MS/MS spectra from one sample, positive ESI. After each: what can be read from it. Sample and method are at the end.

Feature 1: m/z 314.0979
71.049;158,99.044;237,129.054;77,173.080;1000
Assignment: Ion formula probably C10H21NO8P+. (p = 0.73). Elutes at 1119 s.
Peaks: 71.049: C4H7O+; 99.044: C5H7O2+; 129.054: C6H9O3+; 173.080: C8H13O4+

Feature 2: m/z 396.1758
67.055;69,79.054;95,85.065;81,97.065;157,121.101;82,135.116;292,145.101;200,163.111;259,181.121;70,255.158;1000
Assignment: Neutral losses: C2H8NO4P to 255.158. Ranked ion formulas (unconfirmed): C16H31NO8P+, score 0.80; C18H26N3O7+, score 0.11. The first would be C16H30NO8P as [M+H]+. Under C16H31NO8P+: assigned ions: 255.158 C14H23O4+, 181.121 C11H17O2+, 163.111 C11H15O+, 145.101 C11H13+, 135.116 C10H15+, 121.101 C9H13+, 97.065 C6H9O+, 85.065 C5H9O+, 79.054 C6H7+, 67.055 C5H7+. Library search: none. Elutes at 1120 s.

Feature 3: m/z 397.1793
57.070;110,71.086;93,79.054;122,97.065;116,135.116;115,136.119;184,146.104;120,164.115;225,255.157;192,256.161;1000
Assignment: Neutral losses: C2H8NO4P to 256.161. Fragments with one fitting formula: 135.116 C10H15+, 97.065 C6H9O+, 79.054 C6H7+, 71.086 C5H11+, 57.070 C4H9+. No formula scored well. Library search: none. Elutes at 1121 s.

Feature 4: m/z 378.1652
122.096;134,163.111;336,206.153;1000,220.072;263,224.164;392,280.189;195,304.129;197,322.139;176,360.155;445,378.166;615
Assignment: Neutral losses: H2O to 360.155, H3PO4 to 280.189. Fragments with one fitting formula: 122.096 C8H12N+. Ranked ion formulas (unconfirmed): C21H25NNaO4+, score 0.15. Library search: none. Elutes at 1121 s.

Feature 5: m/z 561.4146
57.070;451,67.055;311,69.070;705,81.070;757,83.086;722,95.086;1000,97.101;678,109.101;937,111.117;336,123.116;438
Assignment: Ion formula probably C31H61O6S+. Another ion of the same compound would help confirm this. (p = 0.77). Elutes at 1121 s.
Peaks: 57.070: C4H9+; 67.055: C5H7+; 69.070: C5H9+; 81.070: C6H9+; 83.086: C6H11+; 95.086: C7H11+; 97.101: C7H13+; 109.101: C8H13+; 111.117: C8H15+; 123.116: C9H15+

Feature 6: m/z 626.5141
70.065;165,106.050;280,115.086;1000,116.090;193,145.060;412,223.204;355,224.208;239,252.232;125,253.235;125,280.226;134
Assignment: Ion C36H69N2O6+, likely [M+H]+ of C36H68N2O6; structure open. What was isolated is the M+1 isotope of that ion. (p = 0.83). Elutes at 1122 s.

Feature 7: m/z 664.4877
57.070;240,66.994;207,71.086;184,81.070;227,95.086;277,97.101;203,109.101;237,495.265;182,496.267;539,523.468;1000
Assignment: Ion formula C35H71NO8P+; adduct and structure open. (p = 1.00). Elutes at 1125 s.
Peaks: 57.070: C4H9+; 71.086: C5H11+; 81.070: C6H9+; 95.086: C7H11+; 97.101: C7H13+; 109.101: C8H13+

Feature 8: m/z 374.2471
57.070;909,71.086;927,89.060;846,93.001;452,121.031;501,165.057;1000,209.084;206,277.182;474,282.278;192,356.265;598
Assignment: Fragments with one fitting formula: 89.060 C4H9O2+, 71.086 C5H11+, 57.070 C4H9+. Commonly read as 89.060 (polyethylene glycol unit), though other structures fit. Ranked ion formulas (unconfirmed): C26H32NO+, score 0.21. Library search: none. Elutes at 1125 s.

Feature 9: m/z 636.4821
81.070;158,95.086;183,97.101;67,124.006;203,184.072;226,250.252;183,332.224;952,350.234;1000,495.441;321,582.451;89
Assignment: Ion formula probably C34H70NO7S+. (p = 0.55). Elutes at 1125 s.
Peaks: 81.070: C6H9+; 95.086: C7H11+; 97.101: C7H13+; 124.006: C2H6NO3S+; 184.072: C9H12O4+•; 250.252: C17H32N+; 332.224: C17H34NO3S+; 350.234: C17H36NO4S+; 495.441: C31H59O4+; 582.451: C34H64NO4S+

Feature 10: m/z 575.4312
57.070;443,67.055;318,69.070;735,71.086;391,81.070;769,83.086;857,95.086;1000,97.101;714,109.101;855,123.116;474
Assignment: Ion formula probably C32H63O6S+. Another ion of the same compound would help confirm this. (p = 0.70). Elutes at 1130 s.
Peaks: 57.070: C4H9+; 67.055: C5H7+; 69.070: C5H9+; 71.086: C5H11+; 81.070: C6H9+; 83.086: C6H11+; 95.086: C7H11+; 97.101: C7H13+; 109.101: C8H13+; 123.116: C9H15+

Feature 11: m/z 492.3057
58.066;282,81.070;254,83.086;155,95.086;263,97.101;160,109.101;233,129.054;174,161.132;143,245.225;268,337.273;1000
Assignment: Ion C24H47NO7P+, likely [M+H]+ of C24H46NO7P; structure open. Class: Glycerophospholipids. (p = 0.79). Elutes at 1136 s.
Peaks: 58.066: C3H8N+; 81.070: C6H9+; 83.086: C6H11+; 95.086: C7H11+; 97.101: C7H13+; 109.101: C8H13+; 129.054: C6H9O3+; 161.132: C12H17+; 245.225: C18H29+; 337.273: C21H37O3+
Candidates for C24H46NO7P [M+H]+, with the chance of each: CCCCCC=CCC=CCCCCCCCC(=O)OC(CO)COP(=O)(O)OCCNC (in silico) (0.09); CCCCCC=CCC=CCCCCCCCC(=O)OCC(O)COP(=O)(O)OCCNC (in silico) (0.06); something else (0.85)

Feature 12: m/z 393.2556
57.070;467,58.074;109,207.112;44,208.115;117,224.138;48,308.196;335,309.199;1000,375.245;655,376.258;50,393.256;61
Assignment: Ion formula probably C21H34N3O4+. What was isolated is the M+1 isotope of that ion. Elutes at 1137 s.

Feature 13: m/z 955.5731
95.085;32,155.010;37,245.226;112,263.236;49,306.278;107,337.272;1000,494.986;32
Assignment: Ion formula probably C46H89N2O14P2+. (p = 0.66). Elutes at 1139 s.
Peaks: 245.226: C18H29+; 263.236: C18H31O+; 306.278: C20H36NO+; 337.272: C21H37O3+

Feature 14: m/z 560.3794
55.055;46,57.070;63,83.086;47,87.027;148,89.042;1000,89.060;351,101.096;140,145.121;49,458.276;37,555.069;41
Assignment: Ion formula probably C26H58NO9S+. (p = 0.66). Elutes at 1141 s.
Peaks: 55.055: C4H7+; 57.070: C4H9+; 83.086: C6H11+; 87.027: C4H7S+; 89.042: C4H9S+; 89.060: C4H9O2+; 101.096: C6H13O+
Candidates for C26H54O9S [M+NH4]+, with the chance of each: CCCCOCCOCCOCCOCCOCCSCCOCCOCCOCCOCCCC (in silico) (0.15); something else (0.85)

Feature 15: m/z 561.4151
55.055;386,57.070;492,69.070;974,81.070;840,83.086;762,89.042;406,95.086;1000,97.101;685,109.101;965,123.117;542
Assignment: Ion formula probably C31H61O6S+. Another ion of the same compound would help confirm this. (p = 0.79). Elutes at 1143 s.
Peaks: 55.055: C4H7+; 57.070: C4H9+; 69.070: C5H9+; 81.070: C6H9+; 83.086: C6H11+; 89.042: C4H9S+; 95.086: C7H11+; 97.101: C7H13+; 109.101: C8H13+; 123.117: C9H15+

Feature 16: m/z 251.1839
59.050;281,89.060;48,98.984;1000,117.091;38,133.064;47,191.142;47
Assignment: Ion formula C12H27O5+; adduct and structure open. Much of the strong signal is not assigned to this ion. Elutes at 1146 s.

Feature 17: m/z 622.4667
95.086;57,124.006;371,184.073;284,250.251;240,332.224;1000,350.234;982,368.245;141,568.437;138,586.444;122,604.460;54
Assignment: Neutral losses: 3 H2O to 568.437. Fragments with one fitting formula: 95.086 C7H11+. No formula scored well. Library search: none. Elutes at 1160 s.

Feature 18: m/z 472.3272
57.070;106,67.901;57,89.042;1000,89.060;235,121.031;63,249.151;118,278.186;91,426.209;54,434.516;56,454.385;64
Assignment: Fragments with one fitting formula: 89.060 C4H9O2+, 57.070 C4H9+. Commonly read as 89.060 (polyethylene glycol unit), though other structures fit. No formula scored well. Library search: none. Elutes at 1170 s.

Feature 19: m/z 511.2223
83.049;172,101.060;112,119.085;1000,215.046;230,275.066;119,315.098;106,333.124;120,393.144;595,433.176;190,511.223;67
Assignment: Ion formula probably C29H36O6P+. (p = 0.78). Elutes at 1173 s.
Peaks: 83.049: C5H7O+; 101.060: C5H9O2+; 119.085: C9H11+; 215.046: C9H12O4P+; 275.066: C11H16O6P+; 315.098: C14H20O6P+; 333.124: C18H22O4P+; 393.144: C20H26O6P+; 433.176: C23H30O6P+; 511.223: C29H36O6P+ (precursor)
Candidates for C29H35O6P [M+H]+, with the chance of each: CC(C)(c1ccccc1)c1ccc(OP2(=O)OCC(CO)(CO)CO2)c(C(C)(C)c2ccccc2)c1 (in silico) (0.10); something else (0.90)

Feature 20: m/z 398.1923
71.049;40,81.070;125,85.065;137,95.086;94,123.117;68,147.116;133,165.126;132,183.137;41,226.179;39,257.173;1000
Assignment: Ion formula probably C16H33NO8P+. (p = 0.54). Elutes at 1175 s.
Peaks: 71.049: C4H7O+; 81.070: C6H9+; 85.065: C5H9O+; 95.086: C7H11+; 123.117: C9H15+; 147.116: C11H15+; 165.126: C11H17O+; 183.137: C11H19O2+; 257.173: C14H25O4+

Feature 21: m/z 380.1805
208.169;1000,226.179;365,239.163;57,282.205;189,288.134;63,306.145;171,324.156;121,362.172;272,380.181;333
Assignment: Neutral losses: H2O to 362.172, H3PO4 to 282.205. Ranked ion formulas (unconfirmed): C16H31NO7P+, score 0.38. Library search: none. Elutes at 1179 s.

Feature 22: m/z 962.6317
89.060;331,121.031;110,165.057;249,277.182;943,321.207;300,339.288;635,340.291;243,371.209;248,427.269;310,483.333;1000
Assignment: Fragments with one fitting formula: 89.060 C4H9O2+. Commonly read as 89.060 (polyethylene glycol unit), though other structures fit. No formula scored well. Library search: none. Elutes at 1181 s.

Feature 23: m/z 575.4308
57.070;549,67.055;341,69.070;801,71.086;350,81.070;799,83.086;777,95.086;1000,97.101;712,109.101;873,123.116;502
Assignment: Ion formula probably C32H63O6S+. Another ion of the same compound would help confirm this. (p = 0.75). Elutes at 1183 s.
Peaks: 57.070: C4H9+; 67.055: C5H7+; 69.070: C5H9+; 71.086: C5H11+; 81.070: C6H9+; 83.086: C6H11+; 95.086: C7H11+; 97.101: C7H13+; 109.101: C8H13+; 123.116: C9H15+

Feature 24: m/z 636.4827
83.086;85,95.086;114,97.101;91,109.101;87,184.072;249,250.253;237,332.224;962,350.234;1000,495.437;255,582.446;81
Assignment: Ion formula probably C34H70NO7S+. (p = 0.55). Elutes at 1184 s.
Peaks: 83.086: C6H11+; 95.086: C7H11+; 97.101: C7H13+; 109.101: C8H13+; 184.072: C9H12O4+•; 250.253: C17H32N+; 332.224: C17H34NO3S+; 350.234: C17H36NO4S+

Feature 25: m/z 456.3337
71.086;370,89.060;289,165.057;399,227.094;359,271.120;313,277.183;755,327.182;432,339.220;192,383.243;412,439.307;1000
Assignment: Fragments with one fitting formula: 89.060 C4H9O2+, 71.086 C5H11+. Commonly read as 89.060 (polyethylene glycol unit), though other structures fit. No formula scored well. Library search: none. Elutes at 1192 s.

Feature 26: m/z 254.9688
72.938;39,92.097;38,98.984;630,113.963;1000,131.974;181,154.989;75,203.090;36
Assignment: Likely inorganic or metal-containing ion. (p = 0.80). Elutes at 1195 s.

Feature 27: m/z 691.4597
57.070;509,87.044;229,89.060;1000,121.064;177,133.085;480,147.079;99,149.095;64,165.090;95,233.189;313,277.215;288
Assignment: Tentatively Octoxynol-11, CC(C)(C)CC(C)(C)c1ccc(OCCOCCOCCOCCOCCOCCOCCOCCOCCOCCOCCO)cc1 (C36H66O12, [M+H]+). (p = 0.53). Elutes at 1195 s.
Peaks: 57.070: C4H9+; 87.044: C4H7O2+; 89.060: C4H9O2+; 121.064: C8H9O+; 133.085: C6H13O3+; 147.079: C10H11O+; 149.095: C10H13O+; 165.090: C10H13O2+; 233.189: C16H25O+; 277.215: C18H29O2+
Candidates for C36H66O12 [M+H]+, with the chance of each: Octoxynol-11, CC(C)(C)CC(C)(C)c1ccc(OCCOCCOCCOCCOCCOCCOCCOCCOCCOCCOCCO)cc1 (0.53); CCCCCCCCc1ccc(OCCOCCOCCOCCOCCOCCOCCOCCOCCOCCOCCO)cc1 (0.05); something else (0.42)

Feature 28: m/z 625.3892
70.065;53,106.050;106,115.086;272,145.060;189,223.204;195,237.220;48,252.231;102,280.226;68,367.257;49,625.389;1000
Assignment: Fragments with one fitting formula: 145.060 C5H9N2O3+, 115.086 C5H11N2O+, 106.050 C3H8NO3+, 70.065 C4H8N+. Commonly read as 70.065 (proline immonium), though other structures fit. No formula scored well. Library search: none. Elutes at 1205 s.

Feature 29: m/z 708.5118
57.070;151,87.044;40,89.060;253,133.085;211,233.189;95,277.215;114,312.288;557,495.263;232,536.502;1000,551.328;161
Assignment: Fragments with one fitting formula: 89.060 C4H9O2+, 57.070 C4H9+. Commonly read as 89.060 (polyethylene glycol unit), though other structures fit. No formula scored well. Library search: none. Elutes at 1206 s.

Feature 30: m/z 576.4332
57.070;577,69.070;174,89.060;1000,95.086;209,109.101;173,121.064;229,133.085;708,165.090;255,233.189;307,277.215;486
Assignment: Fragments with one fitting formula: 121.064 C8H9O+, 109.101 C8H13+, 95.086 C7H11+, 89.060 C4H9O2+, 69.070 C5H9+, 57.070 C4H9+. Commonly read as 89.060 (polyethylene glycol unit), though other structures fit. No formula scored well. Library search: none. Elutes at 1217 s.

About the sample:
Species: Erythrobacter aquimaris
Instrument: Q Exactive Plus
Preparation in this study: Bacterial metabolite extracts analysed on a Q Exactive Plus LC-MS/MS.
Material: bacterial metabolite extract
Setting: Wadden Sea isolate
Title: microbeMASST submission MPI Bremen
Accession: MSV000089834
